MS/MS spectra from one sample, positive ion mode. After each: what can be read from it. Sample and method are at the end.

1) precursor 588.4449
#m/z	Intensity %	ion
571.418	100	C32H59O8+
311.187	98
291.230	72	C19H31O2+
437.320	61
495.367	60	C29H51O6+
355.214	49
349.271	41
572.427	33
305.244	32	C20H33O2+
331.255	30
119.075	24
301.269	23	C18H37O3+
573.409	20
315.184	18
107.047	17	C7H7O+
105.066	16
369.226	15
586.498	15
514.380	14
312.181	14	C16H26NO5+
332.256	14
269.170	13
428.286	13
91.048	13
306.248	13
325.306	13	C21H41O2+
117.071	13	C9H9+
333.276	13
Tentative composition C32H62NO8+. A better scan would help confirm this. Eluted at 1725 s.

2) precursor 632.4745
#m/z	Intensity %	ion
632.473	100	C34H66NO9+ (precursor)
615.443	64	C34H63O9+
355.211	53
481.352	47
335.258	38	C21H35O3+
291.232	21	C19H31O2+
616.450	19
539.393	17	C31H55O7+
482.353	16
337.207	13
305.248	12	C20H33O2+
269.173	11	C15H25O4+
317.242	9
499.358	9	C28H51O7+
617.449	8
331.265	8	C22H35O2+
336.264	8
121.065	8	C8H9O+
356.217	7
399.236	7
119.080	6
135.077	6
91.048	6
441.324	6	C25H45O6+
292.236	6
423.307	6
293.174	5	C17H25O4+
540.399	5
Tentative composition C34H66NO9+. Eluted at 1730 s.

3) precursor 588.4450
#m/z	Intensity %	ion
311.183	100	C17H27O5+
291.232	85	C19H31O2+
571.421	71	C32H59O8+
588.445	45	C32H62NO8+ (precursor)
437.324	39
355.209	26
331.266	25
293.177	23
572.420	23	C31H58NO8+
495.363	22	C29H51O6+
305.249	21	C20H33O2+
287.230	18
292.237	15
349.272	14
312.187	14
105.065	13
121.062	11	C8H9O+
369.224	11
269.173	10	C15H25O4+
496.367	10
438.323	10
332.262	10
119.080	10
303.263	9	C21H35O+
335.255	9
133.083	9
261.214	7
309.203	7	C18H29O4+
Tentative composition C32H62NO8+. Eluted at 1742 s.

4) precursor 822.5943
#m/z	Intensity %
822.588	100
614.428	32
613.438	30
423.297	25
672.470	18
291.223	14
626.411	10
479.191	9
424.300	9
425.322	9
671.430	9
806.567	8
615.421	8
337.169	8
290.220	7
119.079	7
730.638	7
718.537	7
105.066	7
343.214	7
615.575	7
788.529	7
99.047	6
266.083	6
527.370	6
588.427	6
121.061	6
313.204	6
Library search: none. Formula: undetermined. Fragments with one fitting formula: 119.079 C4H11N2O2+. Eluted at 1754 s.

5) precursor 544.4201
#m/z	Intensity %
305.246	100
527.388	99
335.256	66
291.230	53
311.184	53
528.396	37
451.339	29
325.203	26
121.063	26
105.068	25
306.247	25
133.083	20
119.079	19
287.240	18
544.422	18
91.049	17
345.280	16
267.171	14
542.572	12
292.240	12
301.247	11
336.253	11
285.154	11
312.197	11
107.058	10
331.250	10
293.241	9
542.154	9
Likely formula C30H54O7 ([M+NH4]+, ion C30H58NO7+). Eluted at 1757 s.

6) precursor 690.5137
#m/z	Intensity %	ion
690.513	100	C37H72NO10+ (precursor)
481.351	36
673.485	30	C37H69O10+
355.205	23	C26H27O+
674.484	20	C36H68NO10+
539.390	20
335.256	17	C21H35O3+
291.227	12	C19H31O2+
540.395	10
399.230	8
337.198	8	C19H29O5+
305.248	8	C20H33O2+
482.356	7
356.210	7
269.173	6	C15H25O4+
331.263	5	C22H35O2+
499.360	5	C28H51O7+
688.505	5
447.304	4
317.250	4
336.255	4	C20H34NO3+
121.061	4
357.163	4
675.440	3
358.146	3
345.268	3
107.085	3	C8H11+
133.083	3
Tentative composition C37H72NO10+. Eluted at 1782 s.

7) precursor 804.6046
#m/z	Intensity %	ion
804.600	100	C40H86NO14+ (precursor)
788.573	25	C39H82NO14+
787.580	17	C40H83O14+
418.152	12
414.180	6
413.193	5
591.347	5
285.276	5	C18H37O2+
417.435	4
789.576	4
133.087	4
418.343	4	C30H44N+
396.229	3
330.300	3	C19H40NO3+
329.299	3
415.225	3
354.219	3	C26H28N+
729.029	3
351.295	3
302.091	3
402.324	3
287.274	2	C21H35+
433.129	2
714.998	2
503.313	2
371.215	2
416.264	2	C21H38NO7+
494.294	2
Ion formula C40H86NO14+; adduct and structure open. Class: Organooxygen compounds. A better scan would help confirm this. Eluted at 1787 s.

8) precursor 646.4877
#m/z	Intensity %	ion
646.488	100
311.182	49
495.363	43
629.464	42	C35H65O9+
437.325	27
291.229	27	C19H31O2+
355.212	25
331.259	21	C22H35O2+
349.274	21	C22H37O3+
630.467	20
496.378	17	C25H54NO8+
335.172	17
337.198	17	C19H29O5+
644.482	14
305.248	13	C20H33O2+
269.169	13
117.088	10
312.188	9
292.238	9
261.228	9
553.408	8	C32H57O7+
287.229	8
345.276	8	C23H37O2+
438.328	8
107.085	8	C8H11+
279.159	6	C16H23O4+
589.426	6	C32H61O9+
313.745	6
Tentative composition C35H68NO9+. Eluted at 1788 s.

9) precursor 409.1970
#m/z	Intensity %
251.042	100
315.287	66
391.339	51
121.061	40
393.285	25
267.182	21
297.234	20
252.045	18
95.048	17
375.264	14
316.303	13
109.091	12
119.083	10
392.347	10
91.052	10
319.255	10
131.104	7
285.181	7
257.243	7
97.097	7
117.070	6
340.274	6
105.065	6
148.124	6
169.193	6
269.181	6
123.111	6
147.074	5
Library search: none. Formula: undetermined. Fragments with one fitting formula: 169.193 C12H25+, 147.074 C5H11N2O3+. Eluted at 1810 s.

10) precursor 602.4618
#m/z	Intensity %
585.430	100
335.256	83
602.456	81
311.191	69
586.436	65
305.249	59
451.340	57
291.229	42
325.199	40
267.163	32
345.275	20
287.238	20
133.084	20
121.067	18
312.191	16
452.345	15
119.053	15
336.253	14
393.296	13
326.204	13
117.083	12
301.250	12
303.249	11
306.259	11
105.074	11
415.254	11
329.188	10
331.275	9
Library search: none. Formula: undetermined. Losses from the precursor: NH3 to 585.430. Eluted at 1816 s.

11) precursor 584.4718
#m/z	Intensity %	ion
567.444	100	C30H63O9+
584.473	48	C30H66NO9+ (precursor)
371.226	37	C16H35O9+
568.447	34
285.276	20	C18H37O2+
329.304	16
133.085	11	C6H13O3+
327.201	8	C14H31O8+
569.455	8
372.229	8
523.413	7	C28H59O8+
479.390	5	C26H55O7+
283.175	5	C12H27O7+
330.310	4
286.281	3
309.185	3
435.366	3
177.118	2
265.169	2
391.335	2
[M+NH4]+ of C30H62O9; a weak lead is CCCCCCCCCCCCCCOCCOCCOCCOCCOCCOCCOCCOCCO or something close to it. Class: Organooxygen compounds. Eluted at 1820 s.
Structure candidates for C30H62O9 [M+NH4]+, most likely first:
CCCCCCCCCCCCCCOCCOCCOCCOCCOCCOCCOCCOCCO, p=56%
other, p=44%

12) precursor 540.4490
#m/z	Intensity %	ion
523.419	100	C28H59O8+
327.200	50	C14H31O8+
524.422	31
285.275	25	C18H37O2+
540.451	22
329.301	19
538.583	14
133.083	12
479.392	10	C26H55O7+
283.172	9	C12H27O7+
328.203	7
292.053	6
525.418	5
286.284	5
426.112	4
538.370	4
265.157	4
283.258	3
309.195	2
435.367	2
330.299	2
489.366	2
[M+NH4]+ of C28H58O8; a weak lead is CCCCCCCCCCCCCCOCCOCCOCCOCCOCCOCCOCCO or something close to it. Eluted at 1824 s.
Structure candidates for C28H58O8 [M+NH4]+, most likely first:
CCCCCCCCCCCCCCOCCOCCOCCOCCOCCOCCOCCO, p=63%
other, p=37%

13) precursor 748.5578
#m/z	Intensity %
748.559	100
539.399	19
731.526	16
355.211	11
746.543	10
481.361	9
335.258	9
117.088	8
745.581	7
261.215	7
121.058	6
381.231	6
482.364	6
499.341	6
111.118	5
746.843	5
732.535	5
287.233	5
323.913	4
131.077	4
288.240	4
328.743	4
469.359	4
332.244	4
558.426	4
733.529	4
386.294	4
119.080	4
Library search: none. Formula: undetermined. Losses from the precursor: NH3 to 731.526. Fragments with one fitting formula: 111.118 C8H15+. Eluted at 1825 s.

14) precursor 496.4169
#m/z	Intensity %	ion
479.393	100	C26H55O7+
283.172	62	C12H27O7+
480.396	26
285.278	24
133.084	21
494.563	20
329.303	14
435.367	11	C24H51O6+
284.179	7
481.391	6
130.038	5
391.346	5
496.421	4	C26H58NO7+ (precursor)
111.116	4
286.280	4
330.305	3
177.110	3
392.342	3
436.362	2
[M+NH4]+ of C26H54O7; a weak lead is 3,6,9,12,15,18-Hexaoxadotriacontan-1-ol, CCCCCCCCCCCCCCOCCOCCOCCOCCOCCOCCO or something close to it. Class: Organooxygen compounds. Eluted at 1832 s.
Structure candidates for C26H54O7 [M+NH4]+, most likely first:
3,6,9,12,15,18-Hexaoxadotriacontan-1-ol, CCCCCCCCCCCCCCOCCOCCOCCOCCOCCOCCO, p=64%
other, p=36%

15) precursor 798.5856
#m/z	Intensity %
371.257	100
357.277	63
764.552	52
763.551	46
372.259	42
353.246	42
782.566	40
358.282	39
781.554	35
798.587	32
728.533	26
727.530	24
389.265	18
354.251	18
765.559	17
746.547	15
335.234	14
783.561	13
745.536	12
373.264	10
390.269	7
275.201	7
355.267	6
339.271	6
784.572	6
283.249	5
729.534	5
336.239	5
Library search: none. Formula: undetermined. Losses from the precursor: NH3 to 781.554, H2O + NH3 to 763.551. Eluted at 1832 s.

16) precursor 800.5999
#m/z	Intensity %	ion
283.258	100
355.268	72
357.273	68	C24H37O2+
800.603	47	C48H82NO8+ (precursor)
730.544	43	C47H72NO5+
783.564	39
284.266	37
748.555	36	C47H74NO6+
784.578	30
766.562	28	C47H76NO7+
358.279	26
356.268	25
117.088	25
729.536	23	C48H73O5+
785.538	22
749.551	18
786.564	18
765.553	14
767.569	14
712.527	13	C47H70NO4+
109.107	11
373.280	10
133.085	9
316.115	9	C17H18NO5+
401.333	9
711.528	9	C48H71O4+
101.062	9
359.300	8
Tentative composition C48H82NO8+. A better scan would help confirm this. Eluted at 1848 s.

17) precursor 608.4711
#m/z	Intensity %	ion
309.278	100	C20H37O2+
310.282	22
591.441	13	C32H63O9+
608.475	8	C32H66NO9+ (precursor)
592.438	6	C31H62NO9+
115.072	3
311.282	3
117.087	2
Likely formula C32H62O9 ([M+NH4]+, ion C32H66NO9+). Class: Fatty Acyls. A better scan would help confirm this. Eluted at 1893 s.
Structure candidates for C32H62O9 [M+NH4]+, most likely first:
CCCCCCCCC=CCCCCCCCC(=O)OCCOCCOCCOCCOCCOCCOCCO (in silico), p=15%
other, p=85%

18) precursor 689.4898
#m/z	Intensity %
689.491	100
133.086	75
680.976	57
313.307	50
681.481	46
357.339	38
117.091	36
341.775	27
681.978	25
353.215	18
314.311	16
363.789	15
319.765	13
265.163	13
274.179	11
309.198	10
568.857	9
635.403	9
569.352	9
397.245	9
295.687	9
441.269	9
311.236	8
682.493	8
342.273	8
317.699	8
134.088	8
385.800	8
Tentative composition C36H74KO9+. Eluted at 1895 s.

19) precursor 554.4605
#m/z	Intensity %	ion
554.461	100	C29H64NO8+ (precursor)
301.273	34	C18H37O3+
302.275	6
117.088	4
447.366	4
279.177	3	C13H27O6+
407.332	2	C22H47O6+
448.367	2
257.244	1	C16H33O2+
537.435	1
389.325	1
111.117	1
131.103	1
303.277	1
538.437	1
465.384	1
551.633	1
133.089	1
345.301	1
408.346	1
280.179	1
118.091	1
Likely formula C29H60O8 ([M+NH4]+, ion C29H64NO8+). Eluted at 1903 s.

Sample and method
Sample origin: Bacteria (unidentified marine isolate)
MS platform: micrOTOF-Q II
Preparation in this study: Cultures in A1 liquid medium extracted with ethyl acetate; reverse phase C18 LC-MS on micrOTOF-Q II, electrospray positive mode.
Sample metadata: extract: ethyl acetate; medium: A1 liquid medium; material: bacterial culture extract; method: C18 reverse phase, ESI positive, micrOTOF-Q II; insecticidal activity class: C
Study: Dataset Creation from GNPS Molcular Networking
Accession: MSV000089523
